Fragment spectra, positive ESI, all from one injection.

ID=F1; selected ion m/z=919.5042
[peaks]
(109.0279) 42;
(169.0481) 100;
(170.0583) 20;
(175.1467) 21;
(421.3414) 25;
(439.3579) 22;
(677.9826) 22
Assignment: The ion is C49H75O16+. This scan alone may not settle the call. Elutes at 7.0 min.

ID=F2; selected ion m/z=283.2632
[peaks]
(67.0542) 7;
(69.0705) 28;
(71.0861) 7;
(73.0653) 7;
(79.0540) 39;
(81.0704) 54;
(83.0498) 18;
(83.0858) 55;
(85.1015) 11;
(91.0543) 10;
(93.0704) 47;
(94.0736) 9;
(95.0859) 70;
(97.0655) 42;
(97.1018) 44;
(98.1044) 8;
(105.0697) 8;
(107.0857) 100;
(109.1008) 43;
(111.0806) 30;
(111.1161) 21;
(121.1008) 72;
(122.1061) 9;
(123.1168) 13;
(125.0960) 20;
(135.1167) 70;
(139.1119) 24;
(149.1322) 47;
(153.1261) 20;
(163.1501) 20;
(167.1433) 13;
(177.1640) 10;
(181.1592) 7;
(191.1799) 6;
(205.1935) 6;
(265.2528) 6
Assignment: C18H35O2+; most likely C18H34O2 as [M+H]+. No structure assigned. Class: Fatty Acyls. Elutes at 7.5 min.
Peak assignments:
  m/z 265.2528 C18H33O+ (H2O lost)
  m/z 181.1592 C12H21O+ (C6H14O lost)
  m/z 167.1433 C11H19O+ (C7H16O lost)
  m/z 149.1322 C11H17+ (C7H18O2 lost)
  m/z 139.1119 C9H15O+ (C9H20O lost)
  m/z 135.1167 C10H15+ (C8H20O2 lost)
  m/z 125.0960 C8H13O+ (C10H22O lost)
  m/z 123.1168 C9H15+ (C9H20O2 lost)
  m/z 121.1008 C9H13+ (C9H22O2 lost)
  m/z 111.1161 C8H15+ (C10H20O2 lost)
  m/z 111.0806 C7H11O+ (C11H24O lost)
  m/z 109.1008 C8H13+ (C10H22O2 lost)
  m/z 107.0857 C8H11+ (C10H24O2 lost)
  m/z 105.0697 C8H9+ (C10H26O2 lost)
  m/z 97.1018 C7H13+ (C11H22O2 lost)
  m/z 97.0655 C6H9O+ (C12H26O lost)
  m/z 95.0859 C7H11+ (C11H24O2 lost)
  m/z 93.0704 C7H9+ (C11H26O2 lost)
  m/z 91.0543 C7H7+ (C11H28O2 lost)
  m/z 85.1015 C6H13+ (C12H22O2 lost)
  m/z 83.0858 C6H11+
  m/z 83.0498 C5H7O+
  m/z 81.0704 C6H9+
  m/z 79.0540 C6H7+
  m/z 73.0653 C4H9O+
  m/z 71.0861 C5H11+
  m/z 69.0705 C5H9+
  m/z 67.0542 C5H7+

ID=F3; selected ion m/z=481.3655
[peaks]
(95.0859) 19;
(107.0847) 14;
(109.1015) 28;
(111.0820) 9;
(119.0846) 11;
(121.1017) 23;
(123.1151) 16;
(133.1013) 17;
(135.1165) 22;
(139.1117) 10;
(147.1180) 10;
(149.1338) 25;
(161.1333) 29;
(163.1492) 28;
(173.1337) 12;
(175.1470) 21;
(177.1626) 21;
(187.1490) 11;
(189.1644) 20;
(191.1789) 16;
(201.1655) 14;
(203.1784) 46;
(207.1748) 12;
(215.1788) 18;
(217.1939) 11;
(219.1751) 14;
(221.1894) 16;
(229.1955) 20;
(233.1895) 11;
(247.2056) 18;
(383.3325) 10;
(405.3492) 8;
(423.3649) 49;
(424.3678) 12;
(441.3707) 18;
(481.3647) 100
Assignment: C30H50NaO3+; most likely C30H50O3 as [M+Na]+. No structure assigned. Elutes at 7.6 min.
Peak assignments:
  m/z 481.3647 C30H50NaO3+ (precursor)
  m/z 247.2056 C17H27O+
  m/z 233.1895 C16H25O+
  m/z 229.1955 C17H25+
  m/z 221.1894 C15H25O+
  m/z 219.1751 C15H23O+
  m/z 215.1788 C16H23+
  m/z 207.1748 C14H23O+
  m/z 203.1784 C15H23+
  m/z 191.1789 C14H23+
  m/z 189.1644 C14H21+
  m/z 187.1490 C14H19+
  m/z 161.1333 C12H17+
  m/z 139.1117 C9H15O+
  m/z 135.1165 C10H15+
  m/z 133.1013 C10H13+
  m/z 121.1017 C9H13+
  m/z 119.0846 C9H11+
  m/z 109.1015 C8H13+
  m/z 107.0847 C8H11+
  m/z 95.0859 C7H11+

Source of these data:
Organism or sample type: Acinonyx jubatus
Instrument: maXis
Run details: health: unhealthy; method: C18 positive ESI maXis; time: Day 2; material: feces
Project: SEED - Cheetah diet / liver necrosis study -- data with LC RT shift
